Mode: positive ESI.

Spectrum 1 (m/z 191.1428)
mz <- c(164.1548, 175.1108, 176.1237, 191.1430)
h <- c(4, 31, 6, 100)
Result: Best ion formula, uncertain: C13H19O+. Retention time: 7.4 min.
Possible structures for C13H18O [M+H]+ (probability): 1-(4-pentylphenyl)ethanone, CCCCCc1ccc(C(C)=O)cc1, p=0.15 | something else, p=0.85
Annotated peaks: 191.1430: precursor | 175.1108: C12H15O+ (loss of CH4)

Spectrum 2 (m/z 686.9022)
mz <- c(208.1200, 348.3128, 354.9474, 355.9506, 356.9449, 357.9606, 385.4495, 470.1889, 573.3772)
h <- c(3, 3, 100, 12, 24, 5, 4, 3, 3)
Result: Reads as inorganic or metal-containing ion. Retention time: 7.3 min.

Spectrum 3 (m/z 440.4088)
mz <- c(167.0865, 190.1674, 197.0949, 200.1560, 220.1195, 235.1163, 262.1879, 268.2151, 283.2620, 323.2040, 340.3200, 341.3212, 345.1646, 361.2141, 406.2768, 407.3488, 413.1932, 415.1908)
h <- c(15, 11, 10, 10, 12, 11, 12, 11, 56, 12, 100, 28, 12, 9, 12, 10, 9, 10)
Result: Best ion formula, uncertain: C27H54NO3+. Retention time: 7.4 min.
Annotated peaks: 340.3200: C21H42NO2+ | 283.2620: C18H35O2+ | 200.1560: C15H20+•

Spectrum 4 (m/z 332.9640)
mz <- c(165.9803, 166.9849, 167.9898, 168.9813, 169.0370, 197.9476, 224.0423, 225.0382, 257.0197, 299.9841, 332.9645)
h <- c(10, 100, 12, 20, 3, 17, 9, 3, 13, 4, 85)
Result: Reads as inorganic or metal-containing ion. Retention time: 7.3 min.

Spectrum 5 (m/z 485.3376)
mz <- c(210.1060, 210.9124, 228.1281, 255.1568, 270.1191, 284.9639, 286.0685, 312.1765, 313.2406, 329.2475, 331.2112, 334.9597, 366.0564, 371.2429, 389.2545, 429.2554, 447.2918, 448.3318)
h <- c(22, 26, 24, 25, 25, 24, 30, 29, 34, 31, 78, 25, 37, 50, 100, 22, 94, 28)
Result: Best ion formula, uncertain: C29H45N2O4+. This scan alone may not settle the call. Retention time: 7.5 min.

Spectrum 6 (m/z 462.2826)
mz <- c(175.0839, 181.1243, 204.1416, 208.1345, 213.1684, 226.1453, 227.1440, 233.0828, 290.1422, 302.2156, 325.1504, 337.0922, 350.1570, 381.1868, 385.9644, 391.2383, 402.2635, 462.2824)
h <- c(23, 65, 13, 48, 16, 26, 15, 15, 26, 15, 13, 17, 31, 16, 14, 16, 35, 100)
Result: Best ion formula, uncertain: C24H41NNaO6+. This scan alone may not settle the call. Retention time: 7.5 min.

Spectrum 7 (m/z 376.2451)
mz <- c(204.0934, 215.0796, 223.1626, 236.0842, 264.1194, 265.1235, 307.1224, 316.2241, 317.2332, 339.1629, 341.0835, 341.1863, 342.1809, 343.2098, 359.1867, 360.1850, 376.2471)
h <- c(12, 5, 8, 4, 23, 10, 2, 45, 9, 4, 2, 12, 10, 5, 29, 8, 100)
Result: Best ion formula, uncertain: C20H35NNaO4+. This scan alone may not settle the call. Retention time: 7.5 min.

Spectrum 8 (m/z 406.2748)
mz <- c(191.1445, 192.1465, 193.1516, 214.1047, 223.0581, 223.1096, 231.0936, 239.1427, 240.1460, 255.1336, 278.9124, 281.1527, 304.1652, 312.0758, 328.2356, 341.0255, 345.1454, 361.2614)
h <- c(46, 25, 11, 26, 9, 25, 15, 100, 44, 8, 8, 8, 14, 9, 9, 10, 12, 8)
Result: Best ion formula, uncertain: C27H36NO2+. This scan alone may not settle the call. Retention time: 7.4 min.

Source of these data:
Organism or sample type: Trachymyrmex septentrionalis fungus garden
Instrument: maXis
Run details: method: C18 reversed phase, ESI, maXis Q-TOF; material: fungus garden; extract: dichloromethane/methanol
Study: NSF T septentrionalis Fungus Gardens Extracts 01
